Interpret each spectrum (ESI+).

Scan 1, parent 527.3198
[111.048, 5]
[129.060, 4]
[140.985, 4]
[169.046, 7] C6H10NaO4+
[183.117, 4] C14H15+
[185.081, 4] C9H13O4+
[187.054, 5]
[188.058, 4]
[194.120, 4]
[195.048, 4] C6H11O7+
[211.130, 53]
[221.038, 6]
[229.058, 4]
[245.108, 5]
[246.107, 4]
[251.032, 4]
[263.047, 6]
[263.073, 4]
[263.105, 5]
[270.188, 10]
[272.267, 4]
[289.138, 5]
[301.128, 5]
[305.135, 4]
[315.102, 4] C12H20NaO8+
[323.141, 4]
[341.157, 4] C15H26NaO7+
[357.187, 40]
[358.203, 7]
[373.156, 4]
[374.154, 4]
[381.263, 50]
[382.259, 10]
[409.190, 4]
[415.227, 5] C19H36NaO8+
[527.320, 100] precursor
-> [M+Na]+ of C26H48O9; a weak lead is Rha-C10-C10, CCCCCCCC(CC(=O)O)OC(=O)CC(CCCCCCC)OC1OC(C)C(O)C(O)C1O or something close to it. Confidence 0.58. Elutes at 299 s.
Ranked candidates for C26H48O9 [M+Na]+: Rha-C10-C10, CCCCCCCC(CC(=O)O)OC(=O)CC(CCCCCCC)OC1OC(C)C(O)C(O)C1O (0.43) | CCCCCCCCCCCC(CC(=O)O)OC(=O)CC(CCC)OC1OC(C)C(O)C(O)C1O (0.08) | other (0.49)

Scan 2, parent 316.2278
[120.049, 2]
[146.060, 8] C9H8NO+
[146.119, 3] C7H16NO2+
[147.070, 6]
[153.020, 3]
[158.059, 3] C10H8NO+
[159.069, 44]
[160.072, 2]
[162.057, 13] C9H8NO2+
[163.051, 2]
[172.075, 16] C11H10NO+
[173.068, 2]
[174.053, 2]
[175.062, 24]
[176.067, 8]
[184.075, 4]
[186.085, 9]
[187.093, 3]
[188.071, 18] C11H10NO2+
[189.080, 4]
[198.092, 6]
[200.099, 4]
[202.087, 6] C12H12NO2+
[203.090, 2]
[209.085, 4]
[216.104, 3] C13H14NO2+
[221.104, 2]
[222.099, 2]
[227.092, 7]
[245.106, 4]
[246.108, 2]
[263.115, 2]
[298.222, 4]
[299.218, 2]
[314.214, 65]
[316.228, 100] precursor
-> C20H30NO2+; most likely C20H29NO2 as [M+H]+. No structure assigned. Class: Quinolines and derivatives. Confidence 0.96. Elutes at 307 s.
Ranked candidates for C20H29NO2 [M+H]+: 1-hydroxy-2-undecylquinolin-4-one, CCCCCCCCCCCc1cc(=O)c2ccccc2n1O (0.46) | 3-hydroxy-2-undecyl-1H-quinolin-4-one, CCCCCCCCCCCc1[nH]c2ccccc2c(=O)c1O (0.06) | 2-decyl-1-hydroxy-3-methylquinolin-4-one, CCCCCCCCCCc1c(C)c(=O)c2ccccc2n1O (0.04) | other (0.44)

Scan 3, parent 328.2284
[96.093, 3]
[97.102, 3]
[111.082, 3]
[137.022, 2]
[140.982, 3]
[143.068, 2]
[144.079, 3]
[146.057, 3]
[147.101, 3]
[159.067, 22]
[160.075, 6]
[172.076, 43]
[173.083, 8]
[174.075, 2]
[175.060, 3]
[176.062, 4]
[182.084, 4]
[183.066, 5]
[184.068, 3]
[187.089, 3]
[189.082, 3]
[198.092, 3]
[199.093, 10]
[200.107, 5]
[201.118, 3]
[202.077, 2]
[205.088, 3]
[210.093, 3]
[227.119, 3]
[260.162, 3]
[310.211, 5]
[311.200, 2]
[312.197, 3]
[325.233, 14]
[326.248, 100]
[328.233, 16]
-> C21H30NO2+; most likely C21H29NO2 as [M+H]+. No structure assigned. Elutes at 307 s.

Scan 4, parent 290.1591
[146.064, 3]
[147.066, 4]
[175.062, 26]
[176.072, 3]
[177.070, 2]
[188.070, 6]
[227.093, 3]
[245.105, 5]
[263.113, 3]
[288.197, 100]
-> Probably not a sample metabolite as such: calcium adduct ion, CaC13H29NOCl+. Confidence 0.60. Elutes at 315 s.

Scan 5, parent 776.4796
[85.030, 25] C4H5O2+
[129.061, 10]
[153.127, 19] C10H17O+
[158.998, 11]
[171.133, 20]
[183.000, 10]
[201.007, 15]
[203.018, 12] C7H7O7+
[203.094, 12]
[245.037, 15]
[245.106, 22]
[263.041, 21] C9H11O9+
[281.131, 8] C22H17+
[287.111, 12] C13H19O7+
[302.188, 11] C22H24N+
[305.126, 15]
[311.118, 8]
[317.134, 10] C25H17+
[331.144, 21] C26H19+
[366.222, 28] C27H28N+
[373.168, 8]
[378.242, 8] C25H32NO2+
[391.165, 10] C28H23O2+
[409.171, 18] C17H29O11+
[415.237, 28]
[433.241, 22] C21H37O9+
[451.286, 19] C22H43O9+
[451.782, 17]
[543.282, 60] C27H43O11+
[544.292, 22] C23H46NO13+
[545.618, 8]
[561.296, 100] C27H45O12+
[562.297, 46]
[563.304, 12] C27H47O12+
[585.381, 10] C28H57O12+
[755.496, 14]
-> Ion formula probably C39H70NO14+. Confidence 0.58. Elutes at 316 s.

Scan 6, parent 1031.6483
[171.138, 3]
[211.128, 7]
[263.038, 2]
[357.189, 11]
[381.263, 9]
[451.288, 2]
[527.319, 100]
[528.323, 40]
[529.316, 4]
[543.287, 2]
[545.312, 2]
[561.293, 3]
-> The ion is C52H96NaO18+. Some main peaks are unassigned, so the spectrum may be mixed. Elutes at 318 s.

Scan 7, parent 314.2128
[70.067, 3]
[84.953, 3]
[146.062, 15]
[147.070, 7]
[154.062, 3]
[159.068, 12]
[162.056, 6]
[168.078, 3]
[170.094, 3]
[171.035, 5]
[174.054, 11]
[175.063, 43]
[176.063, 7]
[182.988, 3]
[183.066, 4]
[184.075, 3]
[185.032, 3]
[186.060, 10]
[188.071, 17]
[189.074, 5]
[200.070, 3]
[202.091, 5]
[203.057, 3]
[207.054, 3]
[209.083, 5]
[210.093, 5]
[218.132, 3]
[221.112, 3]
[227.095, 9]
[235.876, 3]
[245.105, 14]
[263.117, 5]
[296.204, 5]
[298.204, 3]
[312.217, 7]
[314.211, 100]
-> C20H28NO2+; most likely C20H27NO2 as [M+H]+. No structure assigned. Elutes at 320 s.

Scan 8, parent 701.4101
[73.032, 4]
[121.071, 5]
[153.130, 4]
[158.982, 4]
[169.046, 9] C6H10NaO4+
[203.023, 12]
[211.133, 14]
[221.041, 6]
[245.024, 6]
[263.042, 6] C9H11O9+
[273.130, 5]
[281.131, 5]
[299.119, 7]
[313.137, 4]
[315.106, 63]
[316.104, 5]
[317.133, 6]
[323.044, 4]
[329.127, 5]
[333.123, 7]
[347.152, 6]
[357.188, 5]
[409.159, 7]
[409.290, 78]
[410.294, 9]
[427.190, 6] C19H32NaO9+
[430.067, 5]
[461.267, 4] C21H42NaO9+
[503.253, 13] C24H39O11+
[504.247, 9]
[531.284, 5] C26H43O11+
[555.352, 15]
[557.364, 6]
[590.300, 5]
[699.371, 15]
[701.411, 100] precursor
-> Ion formula probably C34H62NaO13+. This scan alone may not settle the call. Confidence 0.72. Elutes at 324 s.

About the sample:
Species: Pseudomonas aeruginosa
MS platform: microTOF LC
Preparation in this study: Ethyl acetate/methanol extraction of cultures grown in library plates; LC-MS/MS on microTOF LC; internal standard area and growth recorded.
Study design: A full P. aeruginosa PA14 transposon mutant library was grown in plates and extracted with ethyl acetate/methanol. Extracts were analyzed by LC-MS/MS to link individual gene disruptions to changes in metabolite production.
Extract: ethyl acetate/methanol
Genotype: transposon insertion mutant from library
Strain: PA14
Data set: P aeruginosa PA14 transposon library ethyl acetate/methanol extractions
